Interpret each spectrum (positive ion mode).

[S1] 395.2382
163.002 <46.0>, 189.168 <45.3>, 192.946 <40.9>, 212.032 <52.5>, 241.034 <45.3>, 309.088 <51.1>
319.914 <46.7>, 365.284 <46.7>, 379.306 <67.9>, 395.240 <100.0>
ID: Ion formula probably C20H36NaO6+. This ion alone may not settle the call. Some main peaks are unassigned, so the spectrum may be mixed. Elutes at 5.9 min.

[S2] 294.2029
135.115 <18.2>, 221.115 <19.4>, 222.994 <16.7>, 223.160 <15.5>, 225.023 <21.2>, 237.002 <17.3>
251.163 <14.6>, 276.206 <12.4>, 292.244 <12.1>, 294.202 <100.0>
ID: The ion is C15H29NNaO3+. This ion alone may not settle the call. Elutes at 5.9 min.

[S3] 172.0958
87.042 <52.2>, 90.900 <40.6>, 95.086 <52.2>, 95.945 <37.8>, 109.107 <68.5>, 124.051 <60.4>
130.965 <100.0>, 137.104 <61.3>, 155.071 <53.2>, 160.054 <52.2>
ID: Ion formula probably C8H14NO3+. A better scan would help confirm this. Some main peaks are unassigned, so the spectrum may be mixed. Elutes at 5.9 min.

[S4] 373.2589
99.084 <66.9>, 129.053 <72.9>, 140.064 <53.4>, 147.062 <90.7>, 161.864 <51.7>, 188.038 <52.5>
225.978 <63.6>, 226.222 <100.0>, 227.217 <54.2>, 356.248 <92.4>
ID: Ion formula probably C20H37O6+. A better scan would help confirm this. Some main peaks are unassigned, so the spectrum may be mixed. Elutes at 5.9 min.

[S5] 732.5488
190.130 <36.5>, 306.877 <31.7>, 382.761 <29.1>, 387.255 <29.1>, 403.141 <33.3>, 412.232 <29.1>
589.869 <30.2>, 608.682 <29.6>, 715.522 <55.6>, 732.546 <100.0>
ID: Ion formula probably C36H78NO13+. This ion alone may not settle the call. Some main peaks are unassigned, so the spectrum may be mixed. Elutes at 5.8 min.

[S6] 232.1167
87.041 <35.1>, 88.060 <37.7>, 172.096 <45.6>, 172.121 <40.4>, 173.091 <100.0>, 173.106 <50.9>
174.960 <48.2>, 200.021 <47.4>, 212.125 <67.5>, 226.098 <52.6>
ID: Ion formula probably C10H18NO5+. A better scan would help confirm this. Some main peaks are unassigned, so the spectrum may be mixed. Elutes at 5.8 min.

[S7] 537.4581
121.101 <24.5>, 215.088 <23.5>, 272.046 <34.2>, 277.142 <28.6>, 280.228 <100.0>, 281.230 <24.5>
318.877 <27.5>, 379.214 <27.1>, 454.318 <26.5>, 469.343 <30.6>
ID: Ion formula probably C30H62N2NaO4+. This ion alone may not settle the call. Some main peaks are unassigned, so the spectrum may be mixed. Elutes at 5.7 min.

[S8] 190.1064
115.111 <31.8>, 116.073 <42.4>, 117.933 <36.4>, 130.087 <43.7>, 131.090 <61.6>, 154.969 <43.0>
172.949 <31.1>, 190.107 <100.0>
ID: Ion formula probably C8H16NO4+. A better scan would help confirm this. Elutes at 5.9 min.

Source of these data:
Organism or sample type: Homo sapiens
Instrument: maXis
Method: C18 positive ESI, maXis Q-TOF
Material: skin swab, Arm
Time: week 0
Treatment: personal products before study
Clinical group: healthy
Title: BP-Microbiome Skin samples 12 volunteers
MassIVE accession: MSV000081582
